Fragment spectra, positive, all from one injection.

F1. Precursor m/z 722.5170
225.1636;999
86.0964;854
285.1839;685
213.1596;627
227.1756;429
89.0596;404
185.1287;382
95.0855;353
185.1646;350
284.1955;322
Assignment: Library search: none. No formula scored well. Low-mass fragments fit 95.0855 C7H11+, 89.0596 C4H9O2+, 86.0964 C5H12N+. Elutes at 5.8 min.

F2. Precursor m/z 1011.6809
89.0597;999 "C4H9O2+"
133.0856;519
87.0441;494 "C4H7O2+"
67.0545;375 "C5H7+"
93.0698;363 "C7H9+"
81.0698;338 "C6H9+"
91.0541;315 "C7H7+"
107.0852;271 "C8H11+"
105.0696;251 "C8H9+"
119.0854;219 "C9H11+"
Assignment: Likely formula C50H100O18 ([M+Na]+, ion C50H100NaO18+). This ion alone may not settle the call. Elutes at 8.4 min.

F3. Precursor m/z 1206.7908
89.0597;999 "C4H9O2+"
133.0858;487
87.0441;424 "C4H7O2+"
71.0858;244 "C5H11+"
85.1012;147 "C6H13+"
247.2049;122 "C17H27O+"
291.2313;118 "C19H31O2+"
177.1122;102 "C8H17O4+"
57.0703;101 "C4H9+"
131.0703;100 "C6H11O3+"
Assignment: [M+NH4]+ of C59H112O23, probably CCCCCCCCCc1ccc(OCCOCCOCCOCCOCCOCCOCCOCCOCCOCCOCCOCCOCCOCCOCCOCCOCCOCCOCCOCCOCCOCCO)cc1. Elutes at 6.6 min.
Chance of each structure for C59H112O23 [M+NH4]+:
- CCCCCCCCCc1ccc(OCCOCCOCCOCCOCCOCCOCCOCCOCCOCCOCCOCCOCCOCCOCCOCCOCCOCCOCCOCCOCCOCCO)cc1 (70%)
- not listed (30%)

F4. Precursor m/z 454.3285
104.1069;999 "C5H14NO+"
454.3288;136 "precursor"
184.0732;120 "C5H15NO4P+"
86.0965;100 "C5H12N+"
399.1693;99
124.9998;63 "C2H6O4P+"
171.1377;62 "C10H19O2+"
60.0811;39
399.6711;38
408.1747;34
Assignment: A weak lead: LPC O-14:0, C22H48NO6P, [M+H]+. Elutes at 5.8 min.

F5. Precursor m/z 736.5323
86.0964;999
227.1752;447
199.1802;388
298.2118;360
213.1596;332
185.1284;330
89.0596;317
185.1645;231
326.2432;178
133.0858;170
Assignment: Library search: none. No formula scored well. Low-mass fragments fit 89.0596 C4H9O2+, 86.0964 C5H12N+. Elutes at 6.0 min.

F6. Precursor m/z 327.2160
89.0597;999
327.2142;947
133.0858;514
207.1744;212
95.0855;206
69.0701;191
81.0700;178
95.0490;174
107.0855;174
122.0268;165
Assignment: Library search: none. Tentative formulas, best first: C18H31O5+ (95% of fragment height). Assuming C18H31O5+: assigned ions: 207.1744 C14H23O+, 107.0855 C8H11+, 95.0855 C7H11+, 95.0490 C6H7O+, 81.0700 C6H9+, 69.0701 C5H9+. Elutes at 6.2 min.

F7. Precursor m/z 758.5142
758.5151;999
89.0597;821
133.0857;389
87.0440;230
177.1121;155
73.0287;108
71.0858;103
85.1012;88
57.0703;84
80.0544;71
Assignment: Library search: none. No formula scored well. Low-mass fragments fit 89.0597 C4H9O2+, 87.0440 C4H7O2+, 85.1012 C6H13+, 73.0287 C3H5O2+, 71.0858 C5H11+, 57.0703 C4H9+. Elutes at 6.0 min.

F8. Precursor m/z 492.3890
311.2935;999 "C20H39O2+ (loss of C6H15NO5)"
312.2969;129
283.2625;106 "C18H35O2+"
87.0440;49 "C4H7O2+"
457.3505;40
433.3288;36
57.0702;18
95.0852;16
71.0857;13
81.0695;12
Assignment: [M+NH4]+ of C26H50O7; a weak lead is 2-[2-[2-(2-octadecanoyloxyethoxy)ethoxy]ethoxy]acetic acid, CCCCCCCCCCCCCCCCCC(=O)OCCOCCOCCOCC(=O)O or something close to it. Elutes at 8.5 min.
Chance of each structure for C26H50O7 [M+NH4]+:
- 2-[2-[2-(2-octadecanoyloxyethoxy)ethoxy]ethoxy]acetic acid, CCCCCCCCCCCCCCCCCC(=O)OCCOCCOCCOCC(=O)O (56%)
- not listed (44%)

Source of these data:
Sample origin: Homo sapiens
Acquired on: Q Exactive
Study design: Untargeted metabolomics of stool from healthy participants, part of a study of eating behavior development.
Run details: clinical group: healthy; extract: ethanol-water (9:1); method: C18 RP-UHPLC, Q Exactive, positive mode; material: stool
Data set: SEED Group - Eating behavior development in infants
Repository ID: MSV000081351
